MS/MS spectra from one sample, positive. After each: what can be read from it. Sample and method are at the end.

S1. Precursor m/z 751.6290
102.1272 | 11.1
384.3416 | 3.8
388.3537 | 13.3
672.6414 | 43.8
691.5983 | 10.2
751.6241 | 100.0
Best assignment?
By mass alone: 102.1272 C6H16N+. Candidate ion formulas, none certain: C41H88N2O7P+ (100% of fragment height). It comes off at 12.4 min.

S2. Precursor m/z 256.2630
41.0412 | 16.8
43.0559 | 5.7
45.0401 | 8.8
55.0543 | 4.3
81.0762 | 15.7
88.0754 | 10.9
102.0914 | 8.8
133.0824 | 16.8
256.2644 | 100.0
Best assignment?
Ion formula C16H34NO+; adduct and structure open. This scan alone may not settle the call. It comes off at 12.4 min.

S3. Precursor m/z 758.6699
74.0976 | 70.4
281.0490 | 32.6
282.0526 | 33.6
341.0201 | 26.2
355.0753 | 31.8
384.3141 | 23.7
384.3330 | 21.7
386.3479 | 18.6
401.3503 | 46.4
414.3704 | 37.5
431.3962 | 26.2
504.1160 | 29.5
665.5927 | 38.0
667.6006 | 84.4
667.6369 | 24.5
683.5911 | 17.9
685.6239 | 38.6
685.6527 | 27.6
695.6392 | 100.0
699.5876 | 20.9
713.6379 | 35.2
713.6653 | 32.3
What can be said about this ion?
By mass alone: 74.0976 C4H12N+. It comes off at 12.7 min.

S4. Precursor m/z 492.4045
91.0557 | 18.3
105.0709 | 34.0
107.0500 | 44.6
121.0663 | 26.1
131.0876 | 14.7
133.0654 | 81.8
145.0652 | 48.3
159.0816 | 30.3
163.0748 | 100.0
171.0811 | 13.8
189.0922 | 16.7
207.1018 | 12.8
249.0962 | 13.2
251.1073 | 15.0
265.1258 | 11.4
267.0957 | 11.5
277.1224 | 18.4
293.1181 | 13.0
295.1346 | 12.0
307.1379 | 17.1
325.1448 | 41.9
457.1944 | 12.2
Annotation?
Candidate ion formulas, none certain: C30H54NO4+ (58% of fragment height). Top candidate: [M+H]+ of C30H53NO4. Assuming C30H54NO4+: assigned ions: 207.1018 C12H15O3+, 189.0922 C12H13O2+, 171.0811 C12H11O+, 163.0748 C10H11O2+, 159.0816 C11H11O+, 145.0652 C10H9O+, 133.0654 C9H9O+, 107.0500 C7H7O+, 105.0709 C8H9+. It comes off at 12.6 min.

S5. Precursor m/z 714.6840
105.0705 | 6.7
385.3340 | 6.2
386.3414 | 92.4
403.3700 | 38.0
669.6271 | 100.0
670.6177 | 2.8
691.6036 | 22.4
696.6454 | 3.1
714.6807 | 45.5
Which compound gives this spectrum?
Precursor loses C2H7N to 669.6271. By mass alone: 105.0705 C8H9+. Candidate ion formulas, none certain: C46H88N3O2+ (77% of fragment height). It comes off at 12.4 min.

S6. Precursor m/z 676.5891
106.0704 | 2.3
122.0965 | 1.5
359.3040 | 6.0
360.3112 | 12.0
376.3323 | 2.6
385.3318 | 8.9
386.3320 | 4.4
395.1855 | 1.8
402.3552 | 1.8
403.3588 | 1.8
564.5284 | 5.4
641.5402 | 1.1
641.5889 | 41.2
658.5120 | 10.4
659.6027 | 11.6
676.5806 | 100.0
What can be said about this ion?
Tentative composition C40H79NNaO5+. Another ion of the same compound would help confirm this. It comes off at 12.3 min.

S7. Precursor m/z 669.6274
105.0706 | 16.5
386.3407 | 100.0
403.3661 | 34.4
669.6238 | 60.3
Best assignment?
Candidate ion formulas, none certain: C44H81N2O2+ (85% of fragment height). Assuming C44H81N2O2+: peaks explained: 403.3661 C26H47N2O+, 386.3407 C26H44NO+, 105.0706 C8H9+. It comes off at 12.4 min.

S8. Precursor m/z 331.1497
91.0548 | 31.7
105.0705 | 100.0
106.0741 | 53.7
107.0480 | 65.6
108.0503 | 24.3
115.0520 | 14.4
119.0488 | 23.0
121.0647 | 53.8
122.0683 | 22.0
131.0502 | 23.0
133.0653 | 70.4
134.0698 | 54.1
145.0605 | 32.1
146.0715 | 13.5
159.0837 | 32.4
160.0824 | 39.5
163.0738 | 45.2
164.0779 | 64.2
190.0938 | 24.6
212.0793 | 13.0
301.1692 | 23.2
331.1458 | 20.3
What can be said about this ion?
By mass alone: 145.0605 C5H9N2O3+, 105.0705 C8H9+, 91.0548 C7H7+. Often a marker: 91.0548 (benzyl or tropylium); isomers are possible. It comes off at 12.4 min.

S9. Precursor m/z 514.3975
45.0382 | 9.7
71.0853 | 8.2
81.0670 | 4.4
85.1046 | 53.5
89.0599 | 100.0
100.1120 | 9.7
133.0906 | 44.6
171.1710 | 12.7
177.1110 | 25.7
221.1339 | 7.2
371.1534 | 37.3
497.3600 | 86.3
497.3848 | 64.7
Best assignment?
By mass alone: 100.1120 C6H14N+, 89.0599 C4H9O2+, 71.0853 C5H11+. Often a marker: 89.0599 (polyethylene glycol unit); isomers are possible. It comes off at 12.5 min.

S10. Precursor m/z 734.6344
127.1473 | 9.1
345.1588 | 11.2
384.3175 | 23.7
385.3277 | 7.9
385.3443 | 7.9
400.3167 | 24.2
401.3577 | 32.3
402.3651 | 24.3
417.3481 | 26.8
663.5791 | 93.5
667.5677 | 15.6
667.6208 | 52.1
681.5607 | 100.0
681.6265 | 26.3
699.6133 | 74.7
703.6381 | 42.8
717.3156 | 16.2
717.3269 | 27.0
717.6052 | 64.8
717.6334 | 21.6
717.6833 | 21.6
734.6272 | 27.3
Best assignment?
Precursor loses NH3 to 717.6052. By mass alone: 127.1473 C9H19+. It comes off at 12.6 min.

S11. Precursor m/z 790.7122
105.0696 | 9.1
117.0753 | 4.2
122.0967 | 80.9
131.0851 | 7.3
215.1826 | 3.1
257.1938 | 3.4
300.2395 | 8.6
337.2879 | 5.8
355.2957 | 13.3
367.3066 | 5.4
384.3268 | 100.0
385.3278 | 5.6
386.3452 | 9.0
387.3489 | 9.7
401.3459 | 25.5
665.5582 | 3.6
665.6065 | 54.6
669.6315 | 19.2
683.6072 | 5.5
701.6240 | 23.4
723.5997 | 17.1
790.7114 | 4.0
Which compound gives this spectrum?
By mass alone: 131.0851 C10H11+, 122.0967 C8H12N+, 105.0696 C8H9+. It comes off at 12.4 min.

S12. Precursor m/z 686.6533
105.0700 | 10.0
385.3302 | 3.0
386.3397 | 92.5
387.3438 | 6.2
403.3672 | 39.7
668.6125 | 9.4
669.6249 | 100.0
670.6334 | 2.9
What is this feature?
Ion C44H84N3O2+, likely [M+NH4]+ of C44H80N2O2; structure open. (p = 0.80). It comes off at 12.4 min.
Ranked candidates for C44H80N2O2 [M+NH4]+: CCCCCCCCCCCCCCCCCC(=O)NCc1cccc(CNC(=O)CCCCCCCCCCCCCCCCC)c1 (0.48); CCCCCCCCCCCCCCCCCC(=O)NCc1ccc(CNC(=O)CCCCCCCCCCCCCCCCC)cc1 (0.03); none of these (0.49)
Annotated peaks: 403.3672 C26H47N2O+; 386.3397 C26H44NO+; 105.0700 C8H9+

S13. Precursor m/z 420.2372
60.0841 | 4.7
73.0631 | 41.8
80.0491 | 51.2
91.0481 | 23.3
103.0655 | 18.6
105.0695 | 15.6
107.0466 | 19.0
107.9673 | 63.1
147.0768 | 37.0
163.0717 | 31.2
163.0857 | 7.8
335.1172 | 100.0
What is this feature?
By mass alone: 105.0695 C8H9+, 80.0491 C5H6N+. It comes off at 12.4 min.

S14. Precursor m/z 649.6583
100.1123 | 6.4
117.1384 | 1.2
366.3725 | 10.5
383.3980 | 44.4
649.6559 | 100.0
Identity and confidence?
By mass alone: 100.1123 C6H14N+. Candidate ion formulas, none certain: C42H85N2O2+ (100% of fragment height). It comes off at 12.5 min.

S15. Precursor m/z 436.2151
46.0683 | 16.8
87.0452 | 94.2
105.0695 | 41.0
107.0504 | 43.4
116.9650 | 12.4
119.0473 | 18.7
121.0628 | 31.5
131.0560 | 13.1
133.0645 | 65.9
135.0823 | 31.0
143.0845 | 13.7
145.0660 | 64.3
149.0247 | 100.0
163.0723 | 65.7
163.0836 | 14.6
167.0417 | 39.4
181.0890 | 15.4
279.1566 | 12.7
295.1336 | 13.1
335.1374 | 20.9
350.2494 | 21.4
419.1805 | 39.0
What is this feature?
By mass alone: 105.0695 C8H9+, 87.0452 C4H7O2+. It comes off at 12.7 min.

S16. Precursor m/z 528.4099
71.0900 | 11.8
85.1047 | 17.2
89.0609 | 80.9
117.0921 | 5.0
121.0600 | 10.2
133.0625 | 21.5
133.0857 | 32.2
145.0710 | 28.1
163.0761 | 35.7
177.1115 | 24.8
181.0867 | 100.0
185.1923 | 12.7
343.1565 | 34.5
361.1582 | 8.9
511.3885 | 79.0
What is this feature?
Ion C26H58NO9+, likely [M+NH4]+ of C26H54O9; structure open. (p = 0.79). It comes off at 12.4 min.
Ranked candidates for C26H54O9 [M+NH4]+: CCCCCCCCCCOCCOCCOCCOCCOCCOCCOCCOCCO (0.46); none of these (0.54)
Annotated peaks: 181.0867 C10H13O3+; 177.1115 C8H17O4+; 163.0761 C10H11O2+; 133.0857 C6H13O3+; 117.0921 C6H13O2+; 89.0609 C4H9O2+

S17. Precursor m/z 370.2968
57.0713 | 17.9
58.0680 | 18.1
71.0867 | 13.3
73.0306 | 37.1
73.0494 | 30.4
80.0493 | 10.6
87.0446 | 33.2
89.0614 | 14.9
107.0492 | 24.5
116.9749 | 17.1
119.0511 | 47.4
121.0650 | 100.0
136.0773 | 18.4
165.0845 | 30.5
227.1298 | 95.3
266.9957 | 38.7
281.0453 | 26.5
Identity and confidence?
By mass alone: 87.0446 C4H7O2+, 80.0493 C5H6N+. It comes off at 12.5 min.

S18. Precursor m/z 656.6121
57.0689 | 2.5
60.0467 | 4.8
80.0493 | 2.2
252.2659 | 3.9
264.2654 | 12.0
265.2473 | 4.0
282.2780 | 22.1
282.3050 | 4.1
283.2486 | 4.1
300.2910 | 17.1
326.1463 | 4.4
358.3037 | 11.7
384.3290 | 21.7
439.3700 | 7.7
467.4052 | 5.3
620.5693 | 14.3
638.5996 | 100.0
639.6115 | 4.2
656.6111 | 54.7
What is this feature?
Precursor loses H2O to 638.5996. Candidate ion formulas, none certain: C42H78N3O2+ (48% of fragment height). It comes off at 12.6 min.

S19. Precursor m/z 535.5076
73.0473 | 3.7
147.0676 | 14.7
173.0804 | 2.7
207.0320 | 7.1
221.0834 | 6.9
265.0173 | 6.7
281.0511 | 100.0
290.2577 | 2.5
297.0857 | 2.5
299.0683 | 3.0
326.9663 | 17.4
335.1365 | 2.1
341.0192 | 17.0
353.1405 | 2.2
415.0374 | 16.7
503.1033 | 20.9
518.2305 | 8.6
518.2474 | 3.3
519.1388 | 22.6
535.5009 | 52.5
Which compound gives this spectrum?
Reads as siloxane background ion. (p = 0.95). It comes off at 12.6 min.

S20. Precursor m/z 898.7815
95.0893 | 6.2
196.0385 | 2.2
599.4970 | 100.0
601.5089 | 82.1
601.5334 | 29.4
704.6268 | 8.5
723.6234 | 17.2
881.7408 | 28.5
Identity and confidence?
Tentative composition C57H104NO6+. This scan alone may not settle the call. It comes off at 12.6 min.

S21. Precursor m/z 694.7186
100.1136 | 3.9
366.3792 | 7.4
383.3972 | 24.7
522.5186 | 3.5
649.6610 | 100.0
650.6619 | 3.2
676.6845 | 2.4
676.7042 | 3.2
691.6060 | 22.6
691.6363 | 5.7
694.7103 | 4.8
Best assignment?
Precursor loses C2H7N to 649.6610. Candidate ion formulas, none certain: C49H92N+ (43% of fragment height). It comes off at 12.5 min.

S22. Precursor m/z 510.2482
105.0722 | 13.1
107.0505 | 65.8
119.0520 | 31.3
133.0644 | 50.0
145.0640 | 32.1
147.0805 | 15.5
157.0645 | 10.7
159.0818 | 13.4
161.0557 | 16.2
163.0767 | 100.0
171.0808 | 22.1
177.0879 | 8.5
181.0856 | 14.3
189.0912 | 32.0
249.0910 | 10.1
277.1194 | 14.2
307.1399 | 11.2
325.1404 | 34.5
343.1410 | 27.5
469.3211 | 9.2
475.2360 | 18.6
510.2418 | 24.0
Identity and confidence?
Ion formula C29H36NO7+; adduct and structure open. It comes off at 12.4 min.

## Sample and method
Source given for the study: unidentified soil organisms
Acquired on: TripleTOF 5600
This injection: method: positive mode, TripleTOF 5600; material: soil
Dataset: Nitrogen deposition soil samples
Tags: untargeted soil metabolomics
